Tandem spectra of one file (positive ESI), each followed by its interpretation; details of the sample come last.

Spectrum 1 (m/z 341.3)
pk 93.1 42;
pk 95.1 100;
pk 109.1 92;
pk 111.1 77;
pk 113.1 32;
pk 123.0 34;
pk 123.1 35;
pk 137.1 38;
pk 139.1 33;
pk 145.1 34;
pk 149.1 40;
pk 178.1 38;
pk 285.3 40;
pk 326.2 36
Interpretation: Best ion formula, uncertain: C21H41O3+. Retention time: 8.4 min.

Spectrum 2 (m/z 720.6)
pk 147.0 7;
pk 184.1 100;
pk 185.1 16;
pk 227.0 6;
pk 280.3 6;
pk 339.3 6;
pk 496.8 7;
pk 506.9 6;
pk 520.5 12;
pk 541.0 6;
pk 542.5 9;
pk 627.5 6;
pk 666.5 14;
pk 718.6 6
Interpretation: Likely the lipid PC O-32:0 (C40H82NO7P, [M+H]+). Retention time: 8.6 min.

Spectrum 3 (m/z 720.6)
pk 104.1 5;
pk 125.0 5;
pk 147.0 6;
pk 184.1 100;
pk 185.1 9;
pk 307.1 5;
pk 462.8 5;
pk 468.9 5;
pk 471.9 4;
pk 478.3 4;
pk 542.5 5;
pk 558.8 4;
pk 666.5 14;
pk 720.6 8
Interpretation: C40H83NO7P+; most likely C40H82NO7P as [M+H]+. No structure assigned. Class: Glycerophospholipids. Retention time: 8.5 min.

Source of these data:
Organism or sample type: Homo sapiens
Acquired on: maXis
Sample: clinical group: cystic fibrosis; extract: ethyl acetate then methanol; material: sputum; method: maXis qTOF, positive mode
Study: 4y longitudinal
Keywords: cystic fibrosis, sputum
Repository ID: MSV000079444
